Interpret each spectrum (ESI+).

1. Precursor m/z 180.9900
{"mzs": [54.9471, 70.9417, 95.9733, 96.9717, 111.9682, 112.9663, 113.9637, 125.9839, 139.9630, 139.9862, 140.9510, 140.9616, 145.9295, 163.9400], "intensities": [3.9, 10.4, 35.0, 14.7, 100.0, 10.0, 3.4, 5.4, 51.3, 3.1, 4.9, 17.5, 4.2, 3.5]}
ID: Likely inorganic or metal-containing ion. Confidence 0.80. RT 27 s.

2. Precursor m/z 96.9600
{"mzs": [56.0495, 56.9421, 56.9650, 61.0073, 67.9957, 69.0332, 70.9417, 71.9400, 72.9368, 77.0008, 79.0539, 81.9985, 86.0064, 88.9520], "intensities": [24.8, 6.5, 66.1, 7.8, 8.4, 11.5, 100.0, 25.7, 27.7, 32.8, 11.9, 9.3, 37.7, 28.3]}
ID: No annotation. RT 29 s.

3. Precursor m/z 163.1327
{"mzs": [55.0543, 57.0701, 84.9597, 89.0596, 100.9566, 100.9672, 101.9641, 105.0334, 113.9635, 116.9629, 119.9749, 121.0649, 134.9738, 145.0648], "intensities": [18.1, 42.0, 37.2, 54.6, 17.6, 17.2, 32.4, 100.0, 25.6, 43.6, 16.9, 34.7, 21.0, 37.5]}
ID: Ion C8H19O3+, likely [M+H]+ of C8H18O3; structure open. Much of the strong signal is not assigned to this ion. RT 26 s.

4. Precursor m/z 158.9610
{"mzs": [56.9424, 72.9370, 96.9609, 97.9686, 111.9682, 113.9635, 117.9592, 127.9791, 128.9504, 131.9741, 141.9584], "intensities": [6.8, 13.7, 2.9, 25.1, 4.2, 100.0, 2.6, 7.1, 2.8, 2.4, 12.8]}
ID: Likely inorganic or metal-containing ion. Confidence 0.80. RT 28 s.

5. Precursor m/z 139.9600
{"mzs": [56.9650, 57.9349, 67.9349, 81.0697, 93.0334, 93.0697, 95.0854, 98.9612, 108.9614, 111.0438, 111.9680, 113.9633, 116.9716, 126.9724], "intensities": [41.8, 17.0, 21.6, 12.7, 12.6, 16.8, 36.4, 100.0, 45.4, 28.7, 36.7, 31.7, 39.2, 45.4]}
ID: Likely inorganic or metal-containing ion. Confidence 0.80. RT 29 s.

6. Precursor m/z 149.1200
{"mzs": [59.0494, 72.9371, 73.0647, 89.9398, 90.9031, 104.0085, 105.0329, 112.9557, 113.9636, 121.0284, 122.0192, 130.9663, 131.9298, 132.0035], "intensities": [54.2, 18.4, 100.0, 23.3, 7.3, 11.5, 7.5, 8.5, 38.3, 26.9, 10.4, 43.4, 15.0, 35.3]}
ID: Unassigned. RT 28 s.

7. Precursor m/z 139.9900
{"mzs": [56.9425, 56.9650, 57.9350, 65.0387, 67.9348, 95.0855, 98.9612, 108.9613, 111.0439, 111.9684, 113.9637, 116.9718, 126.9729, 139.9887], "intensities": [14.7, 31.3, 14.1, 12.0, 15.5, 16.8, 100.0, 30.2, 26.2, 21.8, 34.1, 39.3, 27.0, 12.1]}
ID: Likely inorganic or metal-containing ion. Confidence 0.80. RT 25 s.

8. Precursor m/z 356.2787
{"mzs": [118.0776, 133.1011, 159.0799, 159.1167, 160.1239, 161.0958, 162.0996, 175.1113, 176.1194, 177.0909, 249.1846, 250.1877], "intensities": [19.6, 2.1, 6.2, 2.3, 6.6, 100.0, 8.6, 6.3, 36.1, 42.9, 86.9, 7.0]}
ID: Tentatively 1,4-bis(2-tert-butylperoxypropan-2-yl)benzene, CC(C)(C)OOC(C)(C)c1ccc(C(C)(C)OOC(C)(C)C)cc1 (C20H34O4, [M+NH4]+). Confidence 0.57. RT 26 s.
Annotated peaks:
- 159.0799 C11H11O+
- 161.0958 C11H13O+
- 175.1113 C12H15O+
- 177.0909 C11H13O2+
Candidates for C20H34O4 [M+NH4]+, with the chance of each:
- 1,4-bis(2-tert-butylperoxypropan-2-yl)benzene, CC(C)(C)OOC(C)(C)c1ccc(C(C)(C)OOC(C)(C)C)cc1 (0.57)
- something else (0.43)

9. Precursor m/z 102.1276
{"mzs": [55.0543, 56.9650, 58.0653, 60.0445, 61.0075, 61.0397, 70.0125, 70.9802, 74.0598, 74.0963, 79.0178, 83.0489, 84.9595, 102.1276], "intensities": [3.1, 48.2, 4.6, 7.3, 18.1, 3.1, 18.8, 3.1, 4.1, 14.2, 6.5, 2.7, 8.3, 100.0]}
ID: The ion is C6H16N+. RT 30 s.

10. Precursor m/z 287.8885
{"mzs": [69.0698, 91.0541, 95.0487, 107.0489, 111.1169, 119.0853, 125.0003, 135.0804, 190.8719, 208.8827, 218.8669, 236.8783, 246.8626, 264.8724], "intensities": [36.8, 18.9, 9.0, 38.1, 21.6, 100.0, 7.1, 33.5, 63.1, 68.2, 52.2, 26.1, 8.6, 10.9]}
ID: Fragments with one fitting formula: 69.0698 C5H9+. RT 31 s.

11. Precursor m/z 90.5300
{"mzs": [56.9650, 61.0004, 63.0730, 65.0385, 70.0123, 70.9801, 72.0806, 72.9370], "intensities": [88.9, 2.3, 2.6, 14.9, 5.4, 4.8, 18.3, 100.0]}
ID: No annotation. RT 30 s.

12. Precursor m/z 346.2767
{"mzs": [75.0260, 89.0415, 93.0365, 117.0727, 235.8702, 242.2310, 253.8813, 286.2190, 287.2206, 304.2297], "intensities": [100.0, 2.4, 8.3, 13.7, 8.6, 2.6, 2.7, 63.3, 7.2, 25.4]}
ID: Mass differences fit C3H6 to 304.2297. Formula candidates: C19H40NO2S+ (score 0.18, explains 62%). RT 26 s.

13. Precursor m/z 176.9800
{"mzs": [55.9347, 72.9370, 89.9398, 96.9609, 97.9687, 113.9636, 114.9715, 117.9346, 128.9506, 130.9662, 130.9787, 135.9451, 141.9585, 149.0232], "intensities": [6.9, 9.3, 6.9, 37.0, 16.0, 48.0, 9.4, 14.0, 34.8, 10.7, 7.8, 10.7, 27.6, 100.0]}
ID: Likely inorganic or metal-containing ion. Confidence 0.80. RT 31 s.

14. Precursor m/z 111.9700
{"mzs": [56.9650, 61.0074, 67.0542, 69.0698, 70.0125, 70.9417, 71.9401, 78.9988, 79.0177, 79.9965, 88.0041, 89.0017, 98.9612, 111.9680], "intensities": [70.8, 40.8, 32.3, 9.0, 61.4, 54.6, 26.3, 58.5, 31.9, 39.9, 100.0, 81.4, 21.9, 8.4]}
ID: Unknown. RT 30 s.

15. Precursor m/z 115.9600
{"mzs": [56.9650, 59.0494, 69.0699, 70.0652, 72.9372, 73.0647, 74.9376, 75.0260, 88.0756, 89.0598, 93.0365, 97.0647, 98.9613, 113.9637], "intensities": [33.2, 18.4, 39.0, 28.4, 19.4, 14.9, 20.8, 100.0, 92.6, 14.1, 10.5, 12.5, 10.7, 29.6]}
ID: Unassigned. RT 30 s.

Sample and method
Listed for the study as a whole: Bacteria, Fungi
Acquired on: Q Exactive Plus
Method: reverse phase LC-MS/MS, Q Exactive Plus
Extract: 50% methanol soak
Material: wood shavings extract
Title: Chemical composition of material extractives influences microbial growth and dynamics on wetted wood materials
Keywords: metabolomics, built environment, wood
